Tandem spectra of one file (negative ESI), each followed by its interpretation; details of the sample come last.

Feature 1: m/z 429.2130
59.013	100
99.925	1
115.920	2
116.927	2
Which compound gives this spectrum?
Best ion formula, uncertain: C21H33O9-. Collision energy 27.5.

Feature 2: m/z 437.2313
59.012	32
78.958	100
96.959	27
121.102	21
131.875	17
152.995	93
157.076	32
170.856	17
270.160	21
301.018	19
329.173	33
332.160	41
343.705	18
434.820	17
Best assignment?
Best ion formula, uncertain: C20H38O8P-. Collision energy 27.5.

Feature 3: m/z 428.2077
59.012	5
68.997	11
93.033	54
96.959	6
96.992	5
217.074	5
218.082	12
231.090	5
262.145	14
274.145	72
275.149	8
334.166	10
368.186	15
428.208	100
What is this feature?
Composition C24H30NO6-; not identified further. Collision energy 27.5.

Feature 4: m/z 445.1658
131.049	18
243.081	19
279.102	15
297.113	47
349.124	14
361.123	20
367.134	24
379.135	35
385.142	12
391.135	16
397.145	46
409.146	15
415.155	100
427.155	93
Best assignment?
Neutral losses: 2 H2O to 409.146, 3 H2O to 391.135. Collision energy 27.5.

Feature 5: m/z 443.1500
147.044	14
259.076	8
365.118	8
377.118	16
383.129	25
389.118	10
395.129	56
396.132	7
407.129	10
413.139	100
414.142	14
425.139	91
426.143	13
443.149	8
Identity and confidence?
Formula candidates: C19H27N2O8S-, score 0.17. Collision energy 27.5.

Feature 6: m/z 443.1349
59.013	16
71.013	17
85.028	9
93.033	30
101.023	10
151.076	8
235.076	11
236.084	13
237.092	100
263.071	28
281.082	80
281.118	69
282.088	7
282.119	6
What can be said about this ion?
C23H23O9-; most likely C23H24O9 as [M-H]-. No structure assigned. Collision energy 27.5.
Fragment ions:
  151.076: C9H11O2-
  236.084: C16H12O2-•
  263.071: C17H11O3-
  281.082: C17H13O4-
  281.118: C18H17O3-

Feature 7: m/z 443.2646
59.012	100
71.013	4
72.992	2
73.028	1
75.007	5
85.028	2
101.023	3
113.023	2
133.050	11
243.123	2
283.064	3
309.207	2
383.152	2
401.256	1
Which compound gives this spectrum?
Best ion formula, uncertain: C23H39O8-. The call may need more than this one scan. Collision energy 27.5.

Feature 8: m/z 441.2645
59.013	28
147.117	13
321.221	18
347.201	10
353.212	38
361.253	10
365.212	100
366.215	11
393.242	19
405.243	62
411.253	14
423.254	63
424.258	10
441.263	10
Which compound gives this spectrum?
C27H37O5-; most likely C27H38O5 as [M-H]-. No structure assigned. Collision energy 27.5.

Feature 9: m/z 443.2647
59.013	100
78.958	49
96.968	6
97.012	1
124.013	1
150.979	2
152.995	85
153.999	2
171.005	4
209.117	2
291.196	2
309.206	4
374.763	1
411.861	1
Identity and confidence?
Best ion formula, uncertain: C23H39O8-. Some main peaks are unassigned, so the spectrum may be mixed. Collision energy 27.5.

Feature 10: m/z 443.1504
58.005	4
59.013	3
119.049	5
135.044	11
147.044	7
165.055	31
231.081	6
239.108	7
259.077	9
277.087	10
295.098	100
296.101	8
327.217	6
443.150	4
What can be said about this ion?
Best ion formula, uncertain: C27H23O6-. Collision energy 27.5.
Fragment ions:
  231.081: C17H11O-
  239.108: C16H15O2-
  259.077: C18H11O2-
  277.087: C18H13O3-
  295.098: C18H15O4-
  443.150: C27H23O6- (precursor)

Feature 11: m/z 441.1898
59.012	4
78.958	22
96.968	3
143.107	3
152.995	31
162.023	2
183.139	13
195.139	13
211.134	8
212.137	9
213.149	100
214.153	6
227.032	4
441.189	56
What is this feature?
C18H34O10P-; most likely C18H35O10P as [M-H]-. No structure assigned. Collision energy 27.5.
Fragment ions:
  195.139: C12H19O2-
  211.134: C12H19O3-
  213.149: C12H21O3-
  441.189: C18H34O10P- (precursor)

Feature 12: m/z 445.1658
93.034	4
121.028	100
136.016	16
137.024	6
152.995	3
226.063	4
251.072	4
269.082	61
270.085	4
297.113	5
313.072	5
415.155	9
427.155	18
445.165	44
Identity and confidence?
Best ion formula, uncertain: C27H25O6-. Collision energy 27.5.

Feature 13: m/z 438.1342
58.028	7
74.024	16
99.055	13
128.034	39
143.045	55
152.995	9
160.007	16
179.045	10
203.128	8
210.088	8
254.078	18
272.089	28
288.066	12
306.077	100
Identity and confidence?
[M-H]- of C19H25N3O7S; a weak lead is NC(CCC(=O)NC(CSCCC(=O)c1ccccc1)C(=O)NCC(=O)O)C(=O)O or something close to it. Collision energy 27.5.
Fragment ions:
  160.007: C5H6NO3S-
  272.089: C10H14N3O6-
  288.066: C10H14N3O5S-
  306.077: C10H16N3O6S-
Structure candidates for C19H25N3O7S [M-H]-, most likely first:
  NC(CCC(=O)NC(CSC(CC=O)c1ccccc1)C(=O)NCC(=O)O)C(=O)O, p=28%
  NC(CCC(=O)NC(CSCC=Cc1ccc(O)cc1)C(=O)NCC(=O)O)C(=O)O, p=6%
  NC(CCC(=O)NC(CSCCC(=O)c1ccccc1)C(=O)NCC(=O)O)C(=O)O, p=3%
  not listed, p=63%

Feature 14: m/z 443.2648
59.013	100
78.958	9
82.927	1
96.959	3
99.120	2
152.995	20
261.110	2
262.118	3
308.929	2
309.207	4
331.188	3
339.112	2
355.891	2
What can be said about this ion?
Best ion formula, uncertain: C23H39O8-. Collision energy 27.5.

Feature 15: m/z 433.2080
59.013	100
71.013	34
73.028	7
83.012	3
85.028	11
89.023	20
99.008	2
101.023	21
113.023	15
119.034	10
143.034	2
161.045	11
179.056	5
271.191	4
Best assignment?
Best ion formula, uncertain: C20H33O10-. The call may need more than this one scan. Collision energy 27.5.

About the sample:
Study organism: Cucurbita moschata
Instrument: Q Exactive
Dataset: Reference metabolome of Cucurbita moschata, several tissues, redundant spectra removed
